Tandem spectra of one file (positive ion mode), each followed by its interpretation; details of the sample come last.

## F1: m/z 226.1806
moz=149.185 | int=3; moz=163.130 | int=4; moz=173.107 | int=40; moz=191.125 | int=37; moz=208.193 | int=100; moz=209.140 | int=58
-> Composition C13H24NO2+; not identified further. This scan alone may not settle the call. Much of the strong signal is not assigned to this ion. Retention time: 25.0 min.

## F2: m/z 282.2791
moz=95.085 | int=6 | annotation=C7H11+; moz=97.065 | int=3 | annotation=C6H9O+; moz=97.101 | int=11 | annotation=C7H13+; moz=100.076 | int=5 | annotation=C5H10NO+; moz=109.101 | int=7 | annotation=C8H13+; moz=111.080 | int=4 | annotation=C7H11O+; moz=111.117 | int=9 | annotation=C8H15+; moz=114.091 | int=9 | annotation=C6H12NO+; moz=121.101 | int=6 | annotation=C9H13+; moz=123.117 | int=4 | annotation=C9H15+; moz=125.096 | int=4 | annotation=C8H13O+; moz=125.133 | int=3 | annotation=C9H17+; moz=128.107 | int=7 | annotation=C7H14NO+; moz=135.117 | int=9 | annotation=C10H15+; moz=139.112 | int=4 | annotation=C9H15O+; moz=142.123 | int=5 | annotation=C8H16NO+; moz=149.133 | int=8 | annotation=C11H17+; moz=153.128 | int=3 | annotation=C10H17O+; moz=156.138 | int=4 | annotation=C9H18NO+; moz=163.148 | int=6; moz=170.154 | int=4 | annotation=C10H20NO+; moz=177.164 | int=5; moz=184.170 | int=3 | annotation=C11H22NO+ loss of C7H14; moz=191.180 | int=3; moz=198.186 | int=3 | annotation=C12H24NO+ loss of C6H12; moz=247.242 | int=30 | annotation=C18H31+ loss of H2O + NH3; moz=265.253 | int=27 | annotation=C18H33O+ loss of NH3; moz=282.280 | int=100 | annotation=C18H36NO+ (precursor)
-> A weak lead: FA 18:1 amide, C18H35NO, [M+H]+. Retention time: 25.4 min.

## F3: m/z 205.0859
moz=97.135 | int=12; moz=107.085 | int=14 | annotation=C8H11+ loss of C4H2O3; moz=110.075 | int=15; moz=121.101 | int=29 | annotation=C9H13+ loss of C3O3; moz=134.882 | int=14; moz=135.081 | int=100 | annotation=C9H11O+ loss of C3H2O2; moz=135.117 | int=23; moz=149.096 | int=19 | annotation=C10H13O+ loss of C2O2; moz=149.133 | int=36; moz=163.112 | int=15; moz=167.205 | int=14; moz=177.129 | int=15; moz=205.090 | int=27
-> Best ion formula, uncertain: C12H13O3+. Retention time: 25.4 min.

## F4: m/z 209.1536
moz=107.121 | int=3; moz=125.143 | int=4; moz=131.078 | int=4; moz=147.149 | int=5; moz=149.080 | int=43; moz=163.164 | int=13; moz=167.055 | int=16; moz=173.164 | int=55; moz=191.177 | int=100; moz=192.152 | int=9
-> Composition C13H21O2+; not identified further. This scan alone may not settle the call. Much of the strong signal is not assigned to this ion. Retention time: 25.5 min.

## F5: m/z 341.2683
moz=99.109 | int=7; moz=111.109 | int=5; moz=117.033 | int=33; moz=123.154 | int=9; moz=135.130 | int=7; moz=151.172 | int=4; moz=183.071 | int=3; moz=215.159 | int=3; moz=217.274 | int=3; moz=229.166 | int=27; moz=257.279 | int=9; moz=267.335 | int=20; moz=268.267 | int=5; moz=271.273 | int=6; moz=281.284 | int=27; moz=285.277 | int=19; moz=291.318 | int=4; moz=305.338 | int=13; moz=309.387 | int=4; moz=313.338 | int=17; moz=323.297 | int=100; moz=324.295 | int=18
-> Best ion formula, uncertain: C20H37O4+. This scan alone may not settle the call. Much of the strong signal is not assigned to this ion. Retention time: 25.7 min.

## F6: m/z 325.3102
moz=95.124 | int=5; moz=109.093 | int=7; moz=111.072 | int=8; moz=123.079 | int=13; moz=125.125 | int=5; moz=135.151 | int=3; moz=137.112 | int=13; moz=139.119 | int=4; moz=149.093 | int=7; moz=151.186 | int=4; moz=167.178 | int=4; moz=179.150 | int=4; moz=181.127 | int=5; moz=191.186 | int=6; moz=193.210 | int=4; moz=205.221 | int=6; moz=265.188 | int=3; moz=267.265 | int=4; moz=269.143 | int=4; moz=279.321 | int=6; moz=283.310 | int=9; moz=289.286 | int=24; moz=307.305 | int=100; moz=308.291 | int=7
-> Composition C21H41O2+; not identified further. This scan alone may not settle the call. Much of the strong signal is not assigned to this ion. Retention time: 25.8 min.

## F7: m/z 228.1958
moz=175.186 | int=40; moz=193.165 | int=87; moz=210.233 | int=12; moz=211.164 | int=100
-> Composition C13H26NO2+; not identified further. This scan alone may not settle the call. Much of the strong signal is not assigned to this ion. Retention time: 25.9 min.

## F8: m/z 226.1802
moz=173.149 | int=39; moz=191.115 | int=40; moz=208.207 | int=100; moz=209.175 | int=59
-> Composition C13H24NO2+; not identified further. This scan alone may not settle the call. Much of the strong signal is not assigned to this ion. Retention time: 26.0 min.

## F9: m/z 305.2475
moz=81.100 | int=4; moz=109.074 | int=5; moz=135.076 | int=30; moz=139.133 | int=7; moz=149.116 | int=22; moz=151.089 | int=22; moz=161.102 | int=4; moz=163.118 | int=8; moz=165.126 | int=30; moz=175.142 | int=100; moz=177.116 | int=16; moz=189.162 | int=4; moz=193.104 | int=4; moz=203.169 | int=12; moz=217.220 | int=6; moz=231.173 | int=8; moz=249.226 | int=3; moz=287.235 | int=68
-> Best ion formula, uncertain: C20H33O2+. This scan alone may not settle the call. Much of the strong signal is not assigned to this ion. Retention time: 26.0 min.

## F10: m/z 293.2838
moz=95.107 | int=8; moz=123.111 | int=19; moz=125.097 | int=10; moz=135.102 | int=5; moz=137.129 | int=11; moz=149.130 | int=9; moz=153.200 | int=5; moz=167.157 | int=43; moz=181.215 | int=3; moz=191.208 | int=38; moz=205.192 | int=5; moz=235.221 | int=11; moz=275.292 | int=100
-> Composition C20H37O+; not identified further. This scan alone may not settle the call. Much of the strong signal is not assigned to this ion. Retention time: 26.1 min.

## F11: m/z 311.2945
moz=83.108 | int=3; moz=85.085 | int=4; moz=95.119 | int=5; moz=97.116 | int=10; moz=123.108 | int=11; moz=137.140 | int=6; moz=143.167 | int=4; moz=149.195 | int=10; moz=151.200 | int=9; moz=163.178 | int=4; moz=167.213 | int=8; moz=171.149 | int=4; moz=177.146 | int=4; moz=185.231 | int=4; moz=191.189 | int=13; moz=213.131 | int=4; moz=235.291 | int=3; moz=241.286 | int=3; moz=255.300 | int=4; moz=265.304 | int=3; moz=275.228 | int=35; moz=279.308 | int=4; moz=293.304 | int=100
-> Best ion formula, uncertain: C20H39O2+. Much of the strong signal is not assigned to this ion. Retention time: 26.5 min.

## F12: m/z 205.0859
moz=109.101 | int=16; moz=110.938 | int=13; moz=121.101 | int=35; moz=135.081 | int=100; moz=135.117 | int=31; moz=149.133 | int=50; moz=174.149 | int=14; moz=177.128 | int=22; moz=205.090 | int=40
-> Best ion formula, uncertain: C12H13O3+. This scan alone may not settle the call. Retention time: 26.5 min.

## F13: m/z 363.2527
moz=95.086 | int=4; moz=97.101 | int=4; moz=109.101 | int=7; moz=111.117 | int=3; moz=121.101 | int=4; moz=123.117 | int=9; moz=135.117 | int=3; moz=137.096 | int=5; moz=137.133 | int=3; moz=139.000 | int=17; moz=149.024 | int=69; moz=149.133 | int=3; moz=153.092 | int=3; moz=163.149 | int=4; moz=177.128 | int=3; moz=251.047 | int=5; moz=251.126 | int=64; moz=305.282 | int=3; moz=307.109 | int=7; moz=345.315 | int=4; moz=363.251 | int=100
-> By mass alone: 163.149 C12H19+, 137.096 C9H13O+, 123.117 C9H15+, 121.101 C9H13+, 109.101 C8H13+, 97.101 C7H13+, 95.086 C7H11+. Retention time: 26.6 min.

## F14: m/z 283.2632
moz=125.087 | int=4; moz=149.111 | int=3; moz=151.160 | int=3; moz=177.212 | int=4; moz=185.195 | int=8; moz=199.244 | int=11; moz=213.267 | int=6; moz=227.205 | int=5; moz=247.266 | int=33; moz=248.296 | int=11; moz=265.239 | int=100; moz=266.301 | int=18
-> Best ion formula, uncertain: C18H35O2+. Much of the strong signal is not assigned to this ion. Retention time: 26.6 min.

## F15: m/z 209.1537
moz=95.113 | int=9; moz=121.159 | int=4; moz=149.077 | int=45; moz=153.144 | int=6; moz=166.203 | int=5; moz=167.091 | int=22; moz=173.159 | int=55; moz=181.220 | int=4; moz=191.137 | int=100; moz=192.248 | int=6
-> Composition C13H21O2+; not identified further. This scan alone may not settle the call. Much of the strong signal is not assigned to this ion. Retention time: 26.7 min.

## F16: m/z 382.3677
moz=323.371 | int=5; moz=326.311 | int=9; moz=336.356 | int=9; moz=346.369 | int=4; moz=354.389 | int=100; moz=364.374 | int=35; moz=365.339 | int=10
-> Composition C24H48NO2+; not identified further. This scan alone may not settle the call. Much of the strong signal is not assigned to this ion. Retention time: 26.8 min.

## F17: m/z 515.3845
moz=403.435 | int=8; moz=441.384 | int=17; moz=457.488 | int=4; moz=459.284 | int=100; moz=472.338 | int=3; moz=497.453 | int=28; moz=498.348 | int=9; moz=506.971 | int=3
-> Best ion formula, uncertain: C31H51N2O4+. This scan alone may not settle the call. Much of the strong signal is not assigned to this ion. Retention time: 26.8 min.

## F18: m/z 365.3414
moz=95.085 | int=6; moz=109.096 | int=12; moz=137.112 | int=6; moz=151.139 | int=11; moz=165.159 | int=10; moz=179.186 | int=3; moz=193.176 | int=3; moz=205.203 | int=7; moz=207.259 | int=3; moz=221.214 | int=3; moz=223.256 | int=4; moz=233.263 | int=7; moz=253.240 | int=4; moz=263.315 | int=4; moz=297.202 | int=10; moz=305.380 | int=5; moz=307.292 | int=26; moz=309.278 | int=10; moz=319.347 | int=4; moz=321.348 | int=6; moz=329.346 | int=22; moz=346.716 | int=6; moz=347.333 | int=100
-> Best ion formula, uncertain: C24H45O2+. Retention time: 26.9 min.

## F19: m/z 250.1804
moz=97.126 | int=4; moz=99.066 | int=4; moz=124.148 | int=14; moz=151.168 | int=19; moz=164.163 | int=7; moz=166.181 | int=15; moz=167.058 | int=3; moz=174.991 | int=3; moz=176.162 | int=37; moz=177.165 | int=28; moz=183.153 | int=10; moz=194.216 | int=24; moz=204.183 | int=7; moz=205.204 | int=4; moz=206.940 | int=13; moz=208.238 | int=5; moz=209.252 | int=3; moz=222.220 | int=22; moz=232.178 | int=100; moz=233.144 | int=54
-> Best ion formula, uncertain: C15H24NO2+. This scan alone may not settle the call. Much of the strong signal is not assigned to this ion. Retention time: 27.0 min.

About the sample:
Organism: Homo sapiens
Mass spectrometer: LTQ Orbitrap Velos
Preparation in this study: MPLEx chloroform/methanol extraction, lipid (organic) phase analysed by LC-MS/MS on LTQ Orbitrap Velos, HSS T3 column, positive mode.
Treatment: mock infection
Material: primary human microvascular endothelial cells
Time: 0 h
Extract: MPLEx chloroform phase (lipids)
Method: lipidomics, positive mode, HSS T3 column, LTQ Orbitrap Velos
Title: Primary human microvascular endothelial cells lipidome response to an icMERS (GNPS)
